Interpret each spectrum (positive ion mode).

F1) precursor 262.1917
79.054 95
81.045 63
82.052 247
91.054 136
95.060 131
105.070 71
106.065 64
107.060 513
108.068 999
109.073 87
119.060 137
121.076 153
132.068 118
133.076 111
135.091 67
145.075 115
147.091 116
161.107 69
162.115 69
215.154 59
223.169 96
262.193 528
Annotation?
Small ions: 106.065 C7H8N+, 105.070 C8H9+, 95.060 C5H7N2+, 91.054 C7H7+, 81.045 C4H5N2+, 79.054 C6H7+. Tentative formulas, best first: C15H24N3O+ (96% of fragment height). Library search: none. Observed at 434 s.

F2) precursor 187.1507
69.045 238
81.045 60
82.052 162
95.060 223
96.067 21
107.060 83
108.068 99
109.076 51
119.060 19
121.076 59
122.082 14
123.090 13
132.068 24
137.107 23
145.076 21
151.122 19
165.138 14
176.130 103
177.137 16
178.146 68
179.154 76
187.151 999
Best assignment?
No formula scored well. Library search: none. Observed at 435 s.

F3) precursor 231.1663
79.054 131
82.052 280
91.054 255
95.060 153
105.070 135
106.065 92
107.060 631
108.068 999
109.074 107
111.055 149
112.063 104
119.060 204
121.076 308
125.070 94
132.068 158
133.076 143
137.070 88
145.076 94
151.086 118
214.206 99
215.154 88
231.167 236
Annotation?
No formula scored well. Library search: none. Observed at 436 s.

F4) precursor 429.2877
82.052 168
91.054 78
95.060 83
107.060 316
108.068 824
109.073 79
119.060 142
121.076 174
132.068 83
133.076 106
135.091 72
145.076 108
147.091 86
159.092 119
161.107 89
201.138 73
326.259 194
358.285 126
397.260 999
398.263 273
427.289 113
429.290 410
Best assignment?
Mass differences fit CH4O to 397.260. Small ions: 119.060 C7H7N2+, 95.060 C5H7N2+, 91.054 C7H7+. No formula scored well. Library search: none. Observed at 437 s.

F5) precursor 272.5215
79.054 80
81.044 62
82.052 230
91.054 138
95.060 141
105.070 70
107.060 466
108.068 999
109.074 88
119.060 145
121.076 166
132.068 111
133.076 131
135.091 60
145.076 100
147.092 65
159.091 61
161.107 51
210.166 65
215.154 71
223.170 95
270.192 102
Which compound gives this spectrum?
No formula scored well. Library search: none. Observed at 439 s.

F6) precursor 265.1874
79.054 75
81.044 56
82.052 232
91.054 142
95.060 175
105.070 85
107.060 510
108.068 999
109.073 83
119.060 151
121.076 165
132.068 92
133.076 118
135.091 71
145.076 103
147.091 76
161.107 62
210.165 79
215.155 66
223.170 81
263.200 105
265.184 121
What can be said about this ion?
No formula scored well. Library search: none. Observed at 440 s.

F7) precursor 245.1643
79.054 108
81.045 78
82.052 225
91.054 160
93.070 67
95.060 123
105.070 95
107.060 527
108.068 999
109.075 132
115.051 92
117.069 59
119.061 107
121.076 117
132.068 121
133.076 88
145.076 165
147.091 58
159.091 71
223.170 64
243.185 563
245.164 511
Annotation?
Ion C15H21N2O+, likely [M+H]+ of C15H20N2O; structure open. Observed at 440 s.
Peaks:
- m/z 245.164 precursor
- m/z 119.061 C7H7N2+
- m/z 117.069 C9H9+
- m/z 107.060 C6H7N2+
- m/z 105.070 C8H9+
- m/z 95.060 C5H7N2+
- m/z 93.070 C7H9+
- m/z 91.054 C7H7+
- m/z 81.045 C4H5N2+
- m/z 79.054 C6H7+

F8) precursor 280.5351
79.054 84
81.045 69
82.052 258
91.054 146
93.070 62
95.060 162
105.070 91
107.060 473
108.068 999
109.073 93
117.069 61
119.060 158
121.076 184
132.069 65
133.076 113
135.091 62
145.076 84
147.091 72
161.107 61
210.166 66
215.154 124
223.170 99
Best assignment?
Small ions: 79.054 C6H7+. No formula scored well. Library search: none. Observed at 441 s.

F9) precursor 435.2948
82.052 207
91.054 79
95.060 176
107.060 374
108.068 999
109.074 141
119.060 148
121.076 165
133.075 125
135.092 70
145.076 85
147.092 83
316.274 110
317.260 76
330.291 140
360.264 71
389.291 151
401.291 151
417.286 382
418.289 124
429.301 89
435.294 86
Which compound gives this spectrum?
Mass differences fit H2O to 417.286, CH2O2 to 389.291. Small ions: 119.060 C7H7N2+, 95.060 C5H7N2+, 91.054 C7H7+. Tentative formulas, best first: C23H39N4O4+ (87% of fragment height). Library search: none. Observed at 441 s.

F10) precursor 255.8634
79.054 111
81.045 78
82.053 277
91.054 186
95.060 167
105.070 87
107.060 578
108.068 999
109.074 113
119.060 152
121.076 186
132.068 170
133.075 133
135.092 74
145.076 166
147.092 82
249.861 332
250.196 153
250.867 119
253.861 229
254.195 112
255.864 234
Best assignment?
No formula scored well. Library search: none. Observed at 442 s.

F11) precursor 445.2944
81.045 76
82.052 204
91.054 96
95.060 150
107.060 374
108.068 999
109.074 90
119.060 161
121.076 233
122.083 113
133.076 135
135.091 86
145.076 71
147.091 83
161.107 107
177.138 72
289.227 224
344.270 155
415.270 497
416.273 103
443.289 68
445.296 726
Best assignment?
Small ions: 95.060 C5H7N2+, 91.054 C7H7+, 81.045 C4H5N2+. No formula scored well. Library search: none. Observed at 442 s.

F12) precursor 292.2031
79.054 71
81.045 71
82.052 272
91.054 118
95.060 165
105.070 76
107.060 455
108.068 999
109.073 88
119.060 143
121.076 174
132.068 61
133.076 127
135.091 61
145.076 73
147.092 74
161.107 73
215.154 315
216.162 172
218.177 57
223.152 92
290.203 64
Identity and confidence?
Small ions: 107.060 C6H7N2+, 105.070 C8H9+, 95.060 C5H7N2+, 91.054 C7H7+, 81.045 C4H5N2+, 79.054 C6H7+. No formula scored well. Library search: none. Observed at 442 s.

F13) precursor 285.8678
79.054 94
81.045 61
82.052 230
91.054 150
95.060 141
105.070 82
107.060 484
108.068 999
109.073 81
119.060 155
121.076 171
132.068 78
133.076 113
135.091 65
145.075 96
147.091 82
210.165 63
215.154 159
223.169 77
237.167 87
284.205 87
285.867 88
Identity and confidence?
Small ions: 81.045 C4H5N2+, 79.054 C6H7+. No formula scored well. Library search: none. Observed at 443 s.

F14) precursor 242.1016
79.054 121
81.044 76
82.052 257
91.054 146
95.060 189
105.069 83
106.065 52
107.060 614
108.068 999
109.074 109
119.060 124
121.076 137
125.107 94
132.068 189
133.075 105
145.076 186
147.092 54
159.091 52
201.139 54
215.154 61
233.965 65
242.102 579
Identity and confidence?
Small ions: 119.060 C7H7N2+, 106.065 C7H8N+, 105.069 C8H9+, 95.060 C5H7N2+, 91.054 C7H7+, 81.044 C4H5N2+, 79.054 C6H7+. No formula scored well. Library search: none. Observed at 443 s.

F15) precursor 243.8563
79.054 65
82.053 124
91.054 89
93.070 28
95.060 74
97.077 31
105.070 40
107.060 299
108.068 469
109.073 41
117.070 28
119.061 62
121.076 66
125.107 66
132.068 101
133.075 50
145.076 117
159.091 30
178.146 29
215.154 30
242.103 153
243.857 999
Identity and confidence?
No formula scored well. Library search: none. Observed at 443 s.

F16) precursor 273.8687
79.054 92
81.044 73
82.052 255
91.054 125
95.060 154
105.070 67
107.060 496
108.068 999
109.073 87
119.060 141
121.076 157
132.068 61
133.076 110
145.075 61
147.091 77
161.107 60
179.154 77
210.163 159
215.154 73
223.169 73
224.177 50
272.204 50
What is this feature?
No formula scored well. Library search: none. Observed at 444 s.

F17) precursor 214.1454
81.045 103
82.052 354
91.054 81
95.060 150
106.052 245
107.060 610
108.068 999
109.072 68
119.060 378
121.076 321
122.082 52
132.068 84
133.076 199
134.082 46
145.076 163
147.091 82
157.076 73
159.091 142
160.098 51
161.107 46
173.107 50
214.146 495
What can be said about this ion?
No formula scored well. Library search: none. Observed at 445 s.

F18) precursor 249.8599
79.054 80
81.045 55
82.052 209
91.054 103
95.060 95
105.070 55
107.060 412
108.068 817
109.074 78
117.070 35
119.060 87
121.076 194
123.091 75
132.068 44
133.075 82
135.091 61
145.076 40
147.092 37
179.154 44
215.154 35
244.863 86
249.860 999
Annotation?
No formula scored well. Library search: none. Observed at 446 s.

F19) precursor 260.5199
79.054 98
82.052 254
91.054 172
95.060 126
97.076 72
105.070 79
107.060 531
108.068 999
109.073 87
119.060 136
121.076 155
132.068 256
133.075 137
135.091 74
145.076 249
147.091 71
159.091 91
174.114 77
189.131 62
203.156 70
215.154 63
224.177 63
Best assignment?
No formula scored well. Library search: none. Observed at 446 s.

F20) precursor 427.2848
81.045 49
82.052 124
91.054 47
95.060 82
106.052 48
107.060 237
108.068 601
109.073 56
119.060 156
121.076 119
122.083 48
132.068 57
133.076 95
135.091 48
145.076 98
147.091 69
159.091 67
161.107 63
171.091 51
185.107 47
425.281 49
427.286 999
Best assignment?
Small ions: 119.060 C7H7N2+, 107.060 C6H7N2+, 95.060 C5H7N2+, 91.054 C7H7+, 81.045 C4H5N2+. Tentative formulas, best first: C28H35N4+ (92% of fragment height). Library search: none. Observed at 447 s.

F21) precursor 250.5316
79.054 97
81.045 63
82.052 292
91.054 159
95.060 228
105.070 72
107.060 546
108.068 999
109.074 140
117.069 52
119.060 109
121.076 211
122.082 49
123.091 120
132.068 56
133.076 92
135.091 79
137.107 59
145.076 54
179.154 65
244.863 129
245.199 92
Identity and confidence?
No formula scored well. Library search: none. Observed at 448 s.

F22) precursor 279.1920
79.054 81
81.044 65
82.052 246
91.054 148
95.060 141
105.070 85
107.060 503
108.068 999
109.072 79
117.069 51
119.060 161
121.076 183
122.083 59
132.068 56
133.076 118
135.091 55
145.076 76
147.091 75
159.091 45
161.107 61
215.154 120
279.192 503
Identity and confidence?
Small ions: 79.054 C6H7+. Tentative formulas, best first: C12H27N2O5+ (91% of fragment height). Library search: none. Observed at 449 s.

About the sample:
Sample origin: Spongionella (sponge)
Study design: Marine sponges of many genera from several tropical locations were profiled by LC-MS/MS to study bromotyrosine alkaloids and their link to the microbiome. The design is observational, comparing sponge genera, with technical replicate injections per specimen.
This injection: setting: Solomon Islands; method: C18 reversed phase, positive ESI, Bruker ImpactII Qq-TOF; material: frozen sponge tissue; extract: dichloromethane-methanol (1:1)
Project: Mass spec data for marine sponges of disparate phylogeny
